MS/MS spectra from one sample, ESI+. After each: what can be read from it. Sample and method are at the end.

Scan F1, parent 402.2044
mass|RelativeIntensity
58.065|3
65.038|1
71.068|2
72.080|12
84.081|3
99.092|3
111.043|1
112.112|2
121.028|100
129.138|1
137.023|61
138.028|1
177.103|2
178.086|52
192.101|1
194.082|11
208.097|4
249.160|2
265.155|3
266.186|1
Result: Best ion formula, uncertain: C21H28N3O5+. Class: Benzene and substituted derivatives. Observed at 2.2 min.
Peak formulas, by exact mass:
  72.080 C4H10N+
  121.028 C7H5O2+
  137.023 C7H5O3+
  178.086 C10H12NO2+
  194.082 C10H12NO3+

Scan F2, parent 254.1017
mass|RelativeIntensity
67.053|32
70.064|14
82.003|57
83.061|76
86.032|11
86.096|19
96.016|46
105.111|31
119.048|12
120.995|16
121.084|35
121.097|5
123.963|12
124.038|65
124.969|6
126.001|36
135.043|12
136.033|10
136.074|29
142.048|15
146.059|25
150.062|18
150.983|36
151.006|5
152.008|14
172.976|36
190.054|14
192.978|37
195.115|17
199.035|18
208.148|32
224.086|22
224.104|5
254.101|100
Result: The ion is C10H17NNaO5+. This ion alone may not settle the call. Observed at 2.2 min.

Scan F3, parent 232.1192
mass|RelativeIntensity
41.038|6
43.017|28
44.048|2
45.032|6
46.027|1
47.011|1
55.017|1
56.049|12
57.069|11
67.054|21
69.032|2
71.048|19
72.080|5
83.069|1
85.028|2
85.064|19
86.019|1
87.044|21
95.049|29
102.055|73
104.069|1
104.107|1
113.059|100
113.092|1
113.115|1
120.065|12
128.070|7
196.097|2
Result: C10H18NO5+; most likely C10H17NO5 as [M+H]+. No structure assigned. Observed at 2.3 min.
Peak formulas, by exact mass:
  41.038 C3H5+
  43.017 C2H3O+
  45.032 C2H5O+
  56.049 C3H6N+
  57.069 C4H9+
  67.054 C5H7+
  71.048 C4H7O+
  72.080 C4H10N+
  85.064 C5H9O+
  87.044 C4H7O2+
  95.049 C6H7O+
  102.055 C4H8NO2+
  113.059 C6H9O2+
  120.065 C4H10NO3+
  128.070 C6H10NO2+
Possible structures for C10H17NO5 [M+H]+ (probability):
  CC(=CC(=O)N(O)CCCC(=O)O)CCO (in silico) (18%)
  not listed (82%)

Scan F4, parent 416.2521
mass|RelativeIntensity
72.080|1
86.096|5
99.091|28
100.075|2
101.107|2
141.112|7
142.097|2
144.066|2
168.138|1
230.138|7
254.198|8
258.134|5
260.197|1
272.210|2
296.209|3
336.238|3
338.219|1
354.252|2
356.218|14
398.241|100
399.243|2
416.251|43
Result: Low-mass fragments fit 99.091 C5H11N2+. Formula candidates: C18H34N5O6+ (94% of fragment height). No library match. Observed at 2.3 min.

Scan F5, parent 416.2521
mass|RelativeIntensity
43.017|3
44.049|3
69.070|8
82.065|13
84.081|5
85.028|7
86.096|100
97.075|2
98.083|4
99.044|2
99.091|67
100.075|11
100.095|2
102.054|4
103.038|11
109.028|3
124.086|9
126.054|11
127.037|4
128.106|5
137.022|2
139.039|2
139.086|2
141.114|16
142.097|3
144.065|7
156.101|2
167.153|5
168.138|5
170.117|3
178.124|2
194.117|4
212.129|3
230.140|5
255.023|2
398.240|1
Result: Best ion formula, uncertain: C18H34N5O6+. The call may need more than this one scan. Observed at 2.3 min.
Peak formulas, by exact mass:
  69.070 C5H9+
  82.065 C5H8N+
  84.081 C5H10N+
  85.028 C4H5O2+
  86.096 C5H12N+
  99.091 C5H11N2+
  100.075 C5H10NO+
  102.054 C4H8NO2+
  103.038 C4H7O3+
  124.086 C6H10N3+
  126.054 C6H8NO2+
  128.106 C7H14NO+
  141.114 C6H13N4+
  144.065 C6H10NO3+
  167.153 C10H19N2+
  168.138 C10H18NO+
  194.117 C11H16NO2+

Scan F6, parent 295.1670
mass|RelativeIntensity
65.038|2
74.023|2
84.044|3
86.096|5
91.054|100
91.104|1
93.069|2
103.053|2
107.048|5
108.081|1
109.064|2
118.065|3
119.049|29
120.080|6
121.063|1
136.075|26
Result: Likely H-Tyr-Leu-OH, CC(C)CC(NC(=O)C(N)Cc1ccc(O)cc1)C(=O)O or a close isomer (C15H22N2O4, [M+H]+). Observed at 2.3 min.
Peak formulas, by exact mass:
  86.096 C5H12N+
  91.054 C7H7+
  107.048 C7H7O+
  119.049 C8H7O+
  120.080 C8H10N+
  136.075 C8H10NO+
Possible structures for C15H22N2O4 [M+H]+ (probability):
  H-Tyr-Leu-OH, CC(C)CC(NC(=O)C(N)Cc1ccc(O)cc1)C(=O)O (37%)
  not listed (63%)

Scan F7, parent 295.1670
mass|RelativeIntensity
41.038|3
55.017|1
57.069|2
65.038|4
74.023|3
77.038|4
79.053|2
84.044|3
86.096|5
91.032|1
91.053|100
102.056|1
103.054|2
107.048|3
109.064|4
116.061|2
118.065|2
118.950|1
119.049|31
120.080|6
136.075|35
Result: Likely H-Tyr-Leu-OH, CC(C)CC(NC(=O)C(N)Cc1ccc(O)cc1)C(=O)O or a close isomer (C15H22N2O4, [M+H]+). Class: Carboxylic acids and derivatives. Observed at 2.3 min.
Peak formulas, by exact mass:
  86.096 C5H12N+
  91.053 C7H7+
  109.064 C7H9O+
  119.049 C8H7O+
  120.080 C8H10N+
  136.075 C8H10NO+
Possible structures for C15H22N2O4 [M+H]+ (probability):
  H-Tyr-Leu-OH, CC(C)CC(NC(=O)C(N)Cc1ccc(O)cc1)C(=O)O (37%)
  not listed (63%)

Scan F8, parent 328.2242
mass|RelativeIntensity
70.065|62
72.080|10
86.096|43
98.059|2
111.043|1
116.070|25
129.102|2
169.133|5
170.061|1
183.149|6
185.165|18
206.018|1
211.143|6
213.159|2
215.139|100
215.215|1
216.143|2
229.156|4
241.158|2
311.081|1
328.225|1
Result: [M+H]+ of C16H29N3O4; a weak lead is CCC(C)C(NC(=O)C1CCCN1C(=O)C(N)C(C)C)C(=O)O or something close to it. Observed at 2.3 min.
Peak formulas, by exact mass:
  70.065 C4H8N+
  72.080 C4H10N+
  86.096 C5H12N+
  116.070 C5H10NO2+
  169.133 C9H17N2O+
  183.149 C10H19N2O+
  185.165 C10H21N2O+
  211.143 C11H19N2O2+
  215.139 C10H19N2O3+
  328.225 C16H30N3O4+ precursor
Possible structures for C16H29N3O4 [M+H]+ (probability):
  Ile-Pro-Val, CCC(C)C(N)C(=O)N1CCCC1C(=O)NC(C(=O)O)C(C)C (28%)
  Leu-Pro-Val, CC(C)CC(N)C(=O)N1CCCC1C(=O)NC(C(=O)O)C(C)C (10%)
  CCC(C)C(NC(=O)C1CCCN1C(=O)C(N)C(C)C)C(=O)O (3%)
  not listed (59%)

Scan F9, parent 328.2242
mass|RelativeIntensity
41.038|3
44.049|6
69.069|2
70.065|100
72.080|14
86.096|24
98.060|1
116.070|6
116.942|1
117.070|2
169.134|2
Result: [M+H]+ of C16H29N3O4; a weak lead is Ile-Pro-Val, CCC(C)C(N)C(=O)N1CCCC1C(=O)NC(C(=O)O)C(C)C or something close to it. A better scan would help confirm this. Observed at 2.3 min.
Peak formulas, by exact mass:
  44.049 C2H6N+
  70.065 C4H8N+
  72.080 C4H10N+
  86.096 C5H12N+
  116.070 C5H10NO2+
Possible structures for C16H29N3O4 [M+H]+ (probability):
  Leu-Pro-Val, CC(C)CC(N)C(=O)N1CCCC1C(=O)NC(C(=O)O)C(C)C (22%)
  Ile-Pro-Val, CCC(C)C(N)C(=O)N1CCCC1C(=O)NC(C(=O)O)C(C)C (18%)
  not listed (60%)

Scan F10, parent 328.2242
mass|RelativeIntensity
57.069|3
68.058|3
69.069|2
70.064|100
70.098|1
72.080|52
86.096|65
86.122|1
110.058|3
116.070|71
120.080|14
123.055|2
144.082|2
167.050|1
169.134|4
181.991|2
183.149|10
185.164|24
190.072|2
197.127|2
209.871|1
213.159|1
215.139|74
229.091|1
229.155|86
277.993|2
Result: [M+H]+ of C16H29N3O4; a weak lead is Leu-Val-Pro, CC(C)CC(N)C(=O)NC(C(=O)N1CCCC1C(=O)O)C(C)C or something close to it. Observed at 2.3 min.
Peak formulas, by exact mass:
  70.064 C4H8N+
  72.080 C4H10N+
  86.096 C5H12N+
  116.070 C5H10NO2+
  120.080 C8H10N+
  169.134 C9H17N2O+
  183.149 C10H19N2O+
  185.164 C10H21N2O+
  215.139 C10H19N2O3+
  229.155 C11H21N2O3+ (C5H9NO lost)
Possible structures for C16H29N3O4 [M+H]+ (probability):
  Ile-Val-Pro, CCC(C)C(N)C(=O)NC(C(=O)N1CCCC1C(=O)O)C(C)C (14%)
  Leu-Val-Pro, CC(C)CC(N)C(=O)NC(C(=O)N1CCCC1C(=O)O)C(C)C (6%)
  Val-Ile-Pro, CCC(C)C(NC(=O)C(N)C(C)C)C(=O)N1CCCC1C(=O)O (6%)
  not listed (74%)

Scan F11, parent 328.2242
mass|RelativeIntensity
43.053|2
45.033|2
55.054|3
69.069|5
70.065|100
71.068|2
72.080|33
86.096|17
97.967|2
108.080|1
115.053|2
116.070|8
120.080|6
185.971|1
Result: [M+H]+ of C16H29N3O4; a weak lead is Ile-Pro-Val, CCC(C)C(N)C(=O)N1CCCC1C(=O)NC(C(=O)O)C(C)C or something close to it. A better scan would help confirm this. Observed at 2.3 min.
Peak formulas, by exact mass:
  69.069 C5H9+
  70.065 C4H8N+
  72.080 C4H10N+
  86.096 C5H12N+
  116.070 C5H10NO2+
  120.080 C8H10N+
Possible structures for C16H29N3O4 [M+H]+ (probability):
  Leu-Pro-Val, CC(C)CC(N)C(=O)N1CCCC1C(=O)NC(C(=O)O)C(C)C (22%)
  Ile-Pro-Val, CCC(C)C(N)C(=O)N1CCCC1C(=O)NC(C(=O)O)C(C)C (18%)
  not listed (60%)

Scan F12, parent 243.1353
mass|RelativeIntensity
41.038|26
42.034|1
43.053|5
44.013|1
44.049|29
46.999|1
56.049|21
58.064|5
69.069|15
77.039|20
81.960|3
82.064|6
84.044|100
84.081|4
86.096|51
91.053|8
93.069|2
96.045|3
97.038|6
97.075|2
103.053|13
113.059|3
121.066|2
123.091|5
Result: C11H19N2O4+; most likely C11H18N2O4 as [M+H]+. No structure assigned. Class: Carboxylic acids and derivatives. Observed at 2.3 min.
Peak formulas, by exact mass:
  41.038 C3H5+
  43.053 C3H7+
  44.049 C2H6N+
  56.049 C3H6N+
  69.069 C5H9+
  77.039 C6H5+
  82.064 C5H8N+
  84.044 C4H6NO+
  84.081 C5H10N+
  86.096 C5H12N+
  91.053 C7H7+
  97.038 C4H5N2O+
  103.053 C8H7+
  123.091 C7H11N2+
Possible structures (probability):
  Pyroglutamylleucine, CC(C)CC(NC(=O)C1CCC(=O)N1)C(=O)O as [M+H]+ (16%)
  CC(C)CC1NC(=O)C(CCC(=O)O)NC1=O as [M+H]+ (4%)
  Glu-Leu, CC(C)CC(NC(=O)C(N)CCC(=O)O)C(=O)O as [M+H-H2O]+ (3%)
  not listed (77%)

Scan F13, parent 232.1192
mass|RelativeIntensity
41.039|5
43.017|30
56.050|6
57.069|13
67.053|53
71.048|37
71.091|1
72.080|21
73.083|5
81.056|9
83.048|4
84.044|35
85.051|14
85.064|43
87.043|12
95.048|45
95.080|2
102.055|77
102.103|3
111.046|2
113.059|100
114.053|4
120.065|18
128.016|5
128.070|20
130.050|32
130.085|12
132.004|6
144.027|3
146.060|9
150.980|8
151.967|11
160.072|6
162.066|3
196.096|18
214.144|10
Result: C10H18NO5+; most likely C10H17NO5 as [M+H]+. No structure assigned. Observed at 2.3 min.
Peak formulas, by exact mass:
  41.039 C3H5+
  43.017 C2H3O+
  56.050 C3H6N+
  57.069 C4H9+
  67.053 C5H7+
  71.048 C4H7O+
  72.080 C4H10N+
  84.044 C4H6NO+
  85.064 C5H9O+
  87.043 C4H7O2+
  95.048 C6H7O+
  102.055 C4H8NO2+
  113.059 C6H9O2+
  120.065 C4H10NO3+
  128.070 C6H10NO2+
  130.050 C5H8NO3+
  130.085 C6H12NO2+
  146.060 C9H8NO+ (CH10O4 lost)
  196.096 C10H14NO3+ (2 H2O lost)
Possible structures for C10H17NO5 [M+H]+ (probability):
  CC(=CC(=O)N(O)CCCC(=O)O)CCO (in silico) (18%)
  not listed (82%)

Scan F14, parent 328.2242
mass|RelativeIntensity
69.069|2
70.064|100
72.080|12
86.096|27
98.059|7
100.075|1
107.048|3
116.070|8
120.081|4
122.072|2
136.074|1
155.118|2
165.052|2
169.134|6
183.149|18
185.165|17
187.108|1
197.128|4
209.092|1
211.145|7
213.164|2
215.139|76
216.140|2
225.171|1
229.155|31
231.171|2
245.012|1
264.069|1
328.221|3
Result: [M+H]+ of C16H29N3O4; a weak lead is CCC(C)C(NC(=O)C1CCCN1C(=O)C(N)C(C)C)C(=O)O or something close to it. Observed at 2.4 min.
Peak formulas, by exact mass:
  70.064 C4H8N+
  72.080 C4H10N+
  86.096 C5H12N+
  98.059 C5H8NO+
  116.070 C5H10NO2+
  120.081 C8H10N+
  169.134 C9H17N2O+
  183.149 C10H19N2O+
  185.165 C10H21N2O+
  197.128 C10H17N2O2+
  211.145 C11H19N2O2+
  215.139 C10H19N2O3+
  229.155 C11H21N2O3+ (C5H9NO lost)
  328.221 C16H30N3O4+ precursor
Possible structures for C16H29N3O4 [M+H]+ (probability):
  Ile-Pro-Val, CCC(C)C(N)C(=O)N1CCCC1C(=O)NC(C(=O)O)C(C)C (28%)
  Leu-Pro-Val, CC(C)CC(N)C(=O)N1CCCC1C(=O)NC(C(=O)O)C(C)C (10%)
  CCC(C)C(NC(=O)C1CCCN1C(=O)C(N)C(C)C)C(=O)O (3%)
  not listed (59%)

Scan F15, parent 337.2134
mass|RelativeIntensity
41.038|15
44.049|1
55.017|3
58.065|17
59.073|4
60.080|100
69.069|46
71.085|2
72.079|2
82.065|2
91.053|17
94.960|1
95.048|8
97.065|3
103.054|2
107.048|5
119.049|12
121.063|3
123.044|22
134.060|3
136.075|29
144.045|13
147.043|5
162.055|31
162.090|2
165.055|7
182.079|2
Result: Best ion formula, uncertain: C18H29N2O4+. Observed at 2.4 min.
Peak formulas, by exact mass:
  41.038 C3H5+
  58.065 C3H8N+
  60.080 C3H10N+
  69.069 C5H9+
  91.053 C7H7+
  95.048 C6H7O+
  107.048 C7H7O+
  119.049 C8H7O+
  123.044 C7H7O2+
  136.075 C8H10NO+
  144.045 C9H6NO+
  147.043 C9H7O2+
  162.055 C9H8NO2+
  165.055 C9H9O3+

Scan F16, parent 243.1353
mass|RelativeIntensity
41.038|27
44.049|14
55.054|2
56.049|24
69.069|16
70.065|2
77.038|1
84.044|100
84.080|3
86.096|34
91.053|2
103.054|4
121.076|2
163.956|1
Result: C11H19N2O4+; most likely C11H18N2O4 as [M+H]+. No structure assigned. Class: Carboxylic acids and derivatives. Observed at 2.5 min.
Peak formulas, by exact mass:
  41.038 C3H5+
  44.049 C2H6N+
  56.049 C3H6N+
  69.069 C5H9+
  84.044 C4H6NO+
  86.096 C5H12N+
  103.054 C8H7+
Possible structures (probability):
  Pyroglutamylleucine, CC(C)CC(NC(=O)C1CCC(=O)N1)C(=O)O as [M+H]+ (16%)
  CC(C)CC1NC(=O)C(CCC(=O)O)NC1=O as [M+H]+ (4%)
  Glu-Leu, CC(C)CC(NC(=O)C(N)CCC(=O)O)C(=O)O as [M+H-H2O]+ (3%)
  not listed (77%)

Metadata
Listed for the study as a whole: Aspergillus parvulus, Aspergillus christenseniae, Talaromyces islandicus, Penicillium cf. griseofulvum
Instrument: 6545 Q-TOF LC/MS
Study design: Screening of filamentous fungi for production of quinones (toluquinone, terreic acid, anthraquinones) on several agar and liquid media. Extracts of colonies, agar or supernatant were analysed by UHPLC-DAD-QTOF MS to see which strains and media yield the quinones.
Title: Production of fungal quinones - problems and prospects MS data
